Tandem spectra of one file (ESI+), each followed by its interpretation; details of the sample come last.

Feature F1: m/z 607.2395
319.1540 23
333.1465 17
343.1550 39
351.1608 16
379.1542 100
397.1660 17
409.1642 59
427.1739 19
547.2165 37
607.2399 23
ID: Ion formula probably C30H39O13+. Estimated probability 0.81. RT 1.8 min.
Fragment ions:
- m/z 319.1540 C18H23O5+
- m/z 343.1550 C20H23O5+
- m/z 379.1542 C23H23O5+
- m/z 409.1642 C24H25O6+
- m/z 427.1739 C24H27O7+
- m/z 547.2165 C28H35O11+
- m/z 607.2399 precursor

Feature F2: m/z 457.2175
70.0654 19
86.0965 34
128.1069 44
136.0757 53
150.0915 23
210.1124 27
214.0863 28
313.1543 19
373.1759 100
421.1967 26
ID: Ion C21H33N2O9+, likely [M+H]+ of C21H32N2O9; structure open. Class: Carboxylic acids and derivatives. Estimated probability 0.89. RT 1.8 min.
Fragment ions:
- m/z 70.0654 C4H8N+
- m/z 86.0965 C5H12N+
- m/z 128.1069 C7H14NO+
- m/z 136.0757 C8H10NO+
- m/z 150.0915 C9H12NO+
- m/z 210.1124 C11H16NO3+
- m/z 214.0863 C13H12NO2+
- m/z 313.1543 C18H21N2O3+
- m/z 373.1759 C20H25N2O5+
- m/z 421.1967 C21H29N2O7+

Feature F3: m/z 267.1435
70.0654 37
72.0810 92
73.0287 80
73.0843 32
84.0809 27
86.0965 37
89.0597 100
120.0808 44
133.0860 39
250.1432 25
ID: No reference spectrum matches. No confident formula. Low-mass fragments fit 120.0808 C8H10N+, 89.0597 C4H9O2+, 86.0965 C5H12N+, 84.0809 C5H10N+, 73.0287 C3H5O2+, 72.0810 C4H10N+, 70.0654 C4H8N+. Possible markers: 120.0808 (phenylalanine immonium), 89.0597 (polyethylene glycol unit), 86.0965 (leucine or isoleucine immonium). RT 1.8 min.

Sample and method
Organism or sample type: Homo sapiens
Acquired on: Q Exactive
Study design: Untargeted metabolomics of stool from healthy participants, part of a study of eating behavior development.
Extract: ethanol-water (9:1)
Method: C18 RP-UHPLC, Q Exactive, positive mode
Material: stool
Clinical group: healthy
Project: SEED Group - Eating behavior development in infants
Tags: Metabolomics
